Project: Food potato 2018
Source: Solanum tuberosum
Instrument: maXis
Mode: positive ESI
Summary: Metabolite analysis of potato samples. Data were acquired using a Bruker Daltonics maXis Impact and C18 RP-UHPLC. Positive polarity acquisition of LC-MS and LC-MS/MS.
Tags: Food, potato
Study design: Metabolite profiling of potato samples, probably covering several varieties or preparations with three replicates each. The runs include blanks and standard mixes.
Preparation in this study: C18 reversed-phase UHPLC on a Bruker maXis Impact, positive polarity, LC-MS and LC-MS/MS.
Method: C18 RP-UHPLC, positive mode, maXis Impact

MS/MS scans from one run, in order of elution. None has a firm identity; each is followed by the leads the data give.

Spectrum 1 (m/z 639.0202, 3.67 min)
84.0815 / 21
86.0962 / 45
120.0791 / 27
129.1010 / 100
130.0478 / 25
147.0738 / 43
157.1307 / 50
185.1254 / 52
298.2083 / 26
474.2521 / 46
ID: By mass alone: 86.0962 C5H12N+, 84.0815 C5H10N+. Often a marker: 86.0962 (leucine or isoleucine immonium), 84.0815 (lysine or pipecolate immonium); isomers are possible.

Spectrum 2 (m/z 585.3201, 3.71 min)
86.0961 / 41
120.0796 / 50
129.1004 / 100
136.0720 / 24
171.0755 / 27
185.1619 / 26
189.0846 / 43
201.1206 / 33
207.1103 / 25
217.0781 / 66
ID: By mass alone: 171.0755 C7H11N2O3+, 86.0961 C5H12N+. Often a marker: 86.0961 (leucine or isoleucine immonium); isomers are possible.

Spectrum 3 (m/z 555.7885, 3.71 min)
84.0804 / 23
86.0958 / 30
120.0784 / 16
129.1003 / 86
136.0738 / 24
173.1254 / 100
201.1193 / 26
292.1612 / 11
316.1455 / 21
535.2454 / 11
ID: By mass alone: 86.0958 C5H12N+, 84.0804 C5H10N+. Often a marker: 86.0958 (leucine or isoleucine immonium), 84.0804 (lysine or pipecolate immonium); isomers are possible.

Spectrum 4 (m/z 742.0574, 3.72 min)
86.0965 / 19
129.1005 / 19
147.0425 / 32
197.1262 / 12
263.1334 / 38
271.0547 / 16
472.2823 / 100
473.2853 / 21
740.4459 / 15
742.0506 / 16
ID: By mass alone: 86.0965 C5H12N+. Often a marker: 86.0965 (leucine or isoleucine immonium); isomers are possible.

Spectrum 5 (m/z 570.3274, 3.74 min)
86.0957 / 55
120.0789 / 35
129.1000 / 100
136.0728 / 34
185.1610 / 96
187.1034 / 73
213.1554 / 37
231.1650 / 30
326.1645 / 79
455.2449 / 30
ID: By mass alone: 86.0957 C5H12N+. Often a marker: 86.0957 (leucine or isoleucine immonium); isomers are possible.

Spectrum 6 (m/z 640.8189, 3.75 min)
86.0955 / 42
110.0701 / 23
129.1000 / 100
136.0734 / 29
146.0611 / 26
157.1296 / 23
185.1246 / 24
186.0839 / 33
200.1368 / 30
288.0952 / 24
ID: No confident match or formula.

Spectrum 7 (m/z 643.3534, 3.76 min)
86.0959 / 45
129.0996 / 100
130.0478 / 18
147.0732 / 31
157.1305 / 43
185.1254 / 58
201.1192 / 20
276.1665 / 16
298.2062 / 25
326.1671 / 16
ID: By mass alone: 86.0959 C5H12N+. Often a marker: 86.0959 (leucine or isoleucine immonium); isomers are possible.

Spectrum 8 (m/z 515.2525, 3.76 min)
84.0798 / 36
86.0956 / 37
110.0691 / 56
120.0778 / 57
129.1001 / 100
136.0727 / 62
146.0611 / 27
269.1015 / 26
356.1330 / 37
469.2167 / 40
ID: By mass alone: 86.0956 C5H12N+. Often a marker: 86.0956 (leucine or isoleucine immonium); isomers are possible.

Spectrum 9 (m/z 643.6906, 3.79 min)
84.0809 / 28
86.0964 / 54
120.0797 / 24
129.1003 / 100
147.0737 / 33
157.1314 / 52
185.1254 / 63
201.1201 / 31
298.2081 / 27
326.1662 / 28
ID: By mass alone: 86.0964 C5H12N+, 84.0809 C5H10N+. Often a marker: 86.0964 (leucine or isoleucine immonium), 84.0809 (lysine or pipecolate immonium); isomers are possible.

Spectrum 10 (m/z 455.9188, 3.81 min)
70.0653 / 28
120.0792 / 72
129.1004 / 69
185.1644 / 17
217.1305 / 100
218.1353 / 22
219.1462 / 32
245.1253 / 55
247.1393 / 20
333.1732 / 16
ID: By mass alone: 70.0653 C4H8N+. Often a marker: 70.0653 (proline immonium); isomers are possible.

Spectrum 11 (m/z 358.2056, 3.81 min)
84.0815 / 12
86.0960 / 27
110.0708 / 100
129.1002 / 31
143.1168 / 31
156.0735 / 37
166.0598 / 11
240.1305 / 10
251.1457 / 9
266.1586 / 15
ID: By mass alone: 110.0708 C5H8N3+, 86.0960 C5H12N+, 84.0815 C5H10N+. Often a marker: 110.0708 (histidine immonium), 86.0960 (leucine or isoleucine immonium); isomers are possible.

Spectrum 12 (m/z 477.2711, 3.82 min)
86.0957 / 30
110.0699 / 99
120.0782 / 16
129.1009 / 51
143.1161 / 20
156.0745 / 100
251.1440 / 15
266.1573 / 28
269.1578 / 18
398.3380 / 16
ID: By mass alone: 86.0957 C5H12N+. Often a marker: 86.0957 (leucine or isoleucine immonium); isomers are possible.

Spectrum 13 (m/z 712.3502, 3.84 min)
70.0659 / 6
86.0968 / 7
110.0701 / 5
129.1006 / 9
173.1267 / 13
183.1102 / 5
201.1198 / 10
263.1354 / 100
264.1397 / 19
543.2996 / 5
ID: By mass alone: 86.0968 C5H12N+, 70.0659 C4H8N+.

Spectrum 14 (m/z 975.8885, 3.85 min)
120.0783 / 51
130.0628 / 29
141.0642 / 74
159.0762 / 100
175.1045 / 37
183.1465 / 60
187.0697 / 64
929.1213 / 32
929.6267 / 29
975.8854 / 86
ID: By mass alone: 159.0762 C6H11N2O3+.

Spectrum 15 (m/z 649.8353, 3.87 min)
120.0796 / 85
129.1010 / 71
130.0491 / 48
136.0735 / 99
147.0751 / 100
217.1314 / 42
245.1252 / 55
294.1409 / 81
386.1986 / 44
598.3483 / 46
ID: By mass alone: 130.0491 C5H8NO3+.

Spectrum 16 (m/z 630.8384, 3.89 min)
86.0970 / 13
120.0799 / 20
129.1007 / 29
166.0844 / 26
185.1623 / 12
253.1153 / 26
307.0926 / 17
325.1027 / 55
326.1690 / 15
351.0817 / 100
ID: By mass alone: 86.0970 C5H12N+.

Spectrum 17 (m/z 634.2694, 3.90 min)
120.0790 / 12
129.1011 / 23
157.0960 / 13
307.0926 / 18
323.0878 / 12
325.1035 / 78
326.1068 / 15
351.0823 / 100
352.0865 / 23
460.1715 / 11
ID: No annotation.

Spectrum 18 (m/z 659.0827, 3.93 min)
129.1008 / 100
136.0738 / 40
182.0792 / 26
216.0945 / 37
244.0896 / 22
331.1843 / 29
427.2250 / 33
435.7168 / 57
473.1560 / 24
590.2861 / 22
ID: Not annotated.

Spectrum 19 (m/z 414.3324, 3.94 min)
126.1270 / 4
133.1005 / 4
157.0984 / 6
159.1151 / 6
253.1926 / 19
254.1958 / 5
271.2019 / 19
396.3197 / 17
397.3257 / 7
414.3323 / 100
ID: By mass alone: 133.1005 C10H13+, 126.1270 C8H16N+.

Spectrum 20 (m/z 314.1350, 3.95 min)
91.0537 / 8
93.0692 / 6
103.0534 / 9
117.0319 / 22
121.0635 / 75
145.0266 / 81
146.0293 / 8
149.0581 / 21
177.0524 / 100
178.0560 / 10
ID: By mass alone: 103.0534 C8H7+, 93.0692 C7H9+, 91.0537 C7H7+. Tentative formulas, best first: C13H20N3O6+ (score 0.26, explains 84%).

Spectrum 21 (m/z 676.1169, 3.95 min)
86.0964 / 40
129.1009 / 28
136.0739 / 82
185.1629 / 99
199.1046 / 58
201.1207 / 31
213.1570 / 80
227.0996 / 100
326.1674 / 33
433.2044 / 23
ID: By mass alone: 86.0964 C5H12N+. Often a marker: 86.0964 (leucine or isoleucine immonium); isomers are possible.

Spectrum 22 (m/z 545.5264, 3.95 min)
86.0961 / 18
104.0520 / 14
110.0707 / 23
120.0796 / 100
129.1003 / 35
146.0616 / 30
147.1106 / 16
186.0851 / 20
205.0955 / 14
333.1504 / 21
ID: By mass alone: 110.0707 C5H8N3+, 86.0961 C5H12N+. Often a marker: 110.0707 (histidine immonium), 86.0961 (leucine or isoleucine immonium); isomers are possible.

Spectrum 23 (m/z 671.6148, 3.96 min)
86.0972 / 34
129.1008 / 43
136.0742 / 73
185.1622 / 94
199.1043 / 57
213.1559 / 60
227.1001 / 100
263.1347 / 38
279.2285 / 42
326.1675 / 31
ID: By mass alone: 86.0972 C5H12N+. Often a marker: 86.0972 (leucine or isoleucine immonium); isomers are possible.

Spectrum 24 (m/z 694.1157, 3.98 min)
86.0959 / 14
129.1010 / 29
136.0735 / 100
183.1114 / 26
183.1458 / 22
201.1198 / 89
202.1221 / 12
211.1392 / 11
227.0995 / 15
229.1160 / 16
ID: By mass alone: 86.0959 C5H12N+.

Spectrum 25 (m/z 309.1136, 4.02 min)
71.0491 / 13 C4H7O+
75.0446 / 10 C3H7O2+
83.0496 / 6 C5H7O+
85.0283 / 100 C4H5O2+
101.0594 / 6 C5H9O2+
111.0423 / 11
127.0379 / 7
129.0524 / 39
145.0474 / 7
147.0631 / 23
ID: Best ion formula, uncertain: C19H17O4+. May be an in-source fragment.

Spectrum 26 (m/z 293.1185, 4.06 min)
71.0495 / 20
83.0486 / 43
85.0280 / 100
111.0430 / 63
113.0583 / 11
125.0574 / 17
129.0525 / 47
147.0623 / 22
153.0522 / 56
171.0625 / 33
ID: By mass alone: 85.0280 C4H5O2+, 71.0495 C4H7O+.

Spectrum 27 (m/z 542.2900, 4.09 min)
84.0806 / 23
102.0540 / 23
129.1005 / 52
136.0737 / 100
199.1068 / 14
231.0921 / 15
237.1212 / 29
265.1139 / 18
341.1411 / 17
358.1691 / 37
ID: By mass alone: 84.0806 C5H10N+. Often a marker: 84.0806 (lysine or pipecolate immonium); isomers are possible.

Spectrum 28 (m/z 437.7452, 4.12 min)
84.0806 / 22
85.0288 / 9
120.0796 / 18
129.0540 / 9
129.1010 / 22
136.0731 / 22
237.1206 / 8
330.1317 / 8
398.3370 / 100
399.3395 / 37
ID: By mass alone: 85.0288 C4H5O2+, 84.0806 C5H10N+. Often a marker: 84.0806 (lysine or pipecolate immonium); isomers are possible.

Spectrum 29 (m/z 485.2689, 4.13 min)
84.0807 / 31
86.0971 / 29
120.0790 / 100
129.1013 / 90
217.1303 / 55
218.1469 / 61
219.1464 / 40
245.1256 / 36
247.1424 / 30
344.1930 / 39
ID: By mass alone: 86.0971 C5H12N+, 84.0807 C5H10N+. Often a marker: 86.0971 (leucine or isoleucine immonium), 84.0807 (lysine or pipecolate immonium); isomers are possible.

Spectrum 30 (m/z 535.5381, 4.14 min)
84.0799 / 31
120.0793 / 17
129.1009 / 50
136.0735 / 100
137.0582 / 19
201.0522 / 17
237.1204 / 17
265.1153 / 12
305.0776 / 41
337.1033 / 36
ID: By mass alone: 84.0799 C5H10N+. Often a marker: 84.0799 (lysine or pipecolate immonium); isomers are possible.
